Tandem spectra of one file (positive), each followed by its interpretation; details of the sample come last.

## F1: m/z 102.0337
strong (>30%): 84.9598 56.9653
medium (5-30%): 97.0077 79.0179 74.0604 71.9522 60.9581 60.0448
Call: No annotation. Elutes at 1.9 min.

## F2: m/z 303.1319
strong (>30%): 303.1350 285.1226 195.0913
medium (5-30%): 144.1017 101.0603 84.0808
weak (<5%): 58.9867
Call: Tentatively Aspergillspin B, OCC(O)C(O)CC(O)c1nccc2c1[nH]c1ccccc12 (C16H18N2O4, [M+H]+). Confidence 0.53. Elutes at 2.0 min.
Peaks:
- m/z 84.0808 C5H10N+
- m/z 101.0603 C5H9O2+
- m/z 144.1017 C7H14NO2+ loss of C9H5NO2
- m/z 195.0913 C13H11N2+ loss of C3H8O4
- m/z 285.1226 C16H17N2O3+ loss of H2O
- m/z 303.1350 precursor
Structure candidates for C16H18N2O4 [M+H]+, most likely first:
- Aspergillspin B, OCC(O)C(O)CC(O)c1nccc2c1[nH]c1ccccc12, p=0.53
- something else, p=0.47

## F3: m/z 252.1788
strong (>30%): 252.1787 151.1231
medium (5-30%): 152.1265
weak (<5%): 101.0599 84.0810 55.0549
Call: Unknown. Elutes at 2.0 min.

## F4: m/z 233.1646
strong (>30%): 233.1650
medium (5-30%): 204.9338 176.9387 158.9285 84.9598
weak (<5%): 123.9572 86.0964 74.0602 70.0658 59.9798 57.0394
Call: Ion formula probably C14H21N2O+. This ion alone may not settle the call. Elutes at 2.0 min.

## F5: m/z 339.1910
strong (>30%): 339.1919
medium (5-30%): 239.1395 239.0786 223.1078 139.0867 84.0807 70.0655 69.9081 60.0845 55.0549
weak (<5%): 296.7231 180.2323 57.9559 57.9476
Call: Ion formula probably C17H27N2O5+. This ion alone may not settle the call. Confidence 0.71. Elutes at 2.0 min.
Peaks:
- m/z 55.0549 C4H7+
- m/z 70.0655 C4H8N+
- m/z 84.0807 C5H10N+
- m/z 139.0867 C7H11N2O+
- m/z 223.1078 C11H15N2O3+ loss of C6H12O2
- m/z 239.0786 C11H13NO5+•
- m/z 239.1395 C12H19N2O3+ loss of C5H8O2
- m/z 339.1919 precursor

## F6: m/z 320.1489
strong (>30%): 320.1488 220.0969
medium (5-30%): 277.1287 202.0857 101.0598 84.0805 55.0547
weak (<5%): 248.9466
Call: Ion formula probably C17H22NO5+. Confidence 0.60. Elutes at 1.9 min.
Peaks:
- m/z 55.0547 C4H7+
- m/z 84.0805 C5H10N+
- m/z 101.0598 C5H9O2+
- m/z 202.0857 C12H12NO2+ loss of C5H10O3
- m/z 220.0969 C12H14NO3+ loss of C5H8O2
- m/z 320.1488 precursor

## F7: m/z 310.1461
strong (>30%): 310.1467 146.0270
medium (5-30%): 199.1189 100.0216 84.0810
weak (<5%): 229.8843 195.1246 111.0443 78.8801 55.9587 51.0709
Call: Ion formula probably C16H24NO3S+. This scan alone may not settle the call. Confidence 0.69. Elutes at 1.9 min.
Peaks:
- m/z 84.0810 C5H10N+
- m/z 100.0216 C4H6NS+
- m/z 111.0443 C6H7O2+ loss of C10H17NOS
- m/z 146.0270 C5H8NO2S+ loss of C11H16O
- m/z 310.1467 precursor
Structure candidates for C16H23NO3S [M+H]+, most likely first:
- CCC(C)(C)c1ccc(OCC2NC(C(=O)O)CS2)cc1, p=0.17
- Cc1ccc(C(C)(C)C)c(OCC2NC(C(=O)O)CS2)c1, p=0.03
- something else, p=0.80

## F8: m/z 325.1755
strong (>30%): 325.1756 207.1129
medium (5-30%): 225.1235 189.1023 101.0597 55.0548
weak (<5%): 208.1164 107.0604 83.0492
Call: Ion formula probably C16H25N2O5+. This scan alone may not settle the call. Confidence 0.54. Elutes at 2.0 min.
Peaks:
- m/z 55.0548 C4H7+
- m/z 83.0492 C5H7O+
- m/z 101.0597 C5H9O2+
- m/z 107.0604 C6H7N2+
- m/z 189.1023 C11H13N2O+ loss of C5H12O4
- m/z 207.1129 C11H15N2O2+ loss of C5H10O3
- m/z 225.1235 C11H17N2O3+ loss of C5H8O2
- m/z 325.1756 precursor

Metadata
Sample origin: Rattus norvegicus
MS platform: Q Exactive
Preparation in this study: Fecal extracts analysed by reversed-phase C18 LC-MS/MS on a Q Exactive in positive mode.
This injection: material: feces; treatment: prebiotic diet
Title: ONR Primary - Rat - fecal
Repository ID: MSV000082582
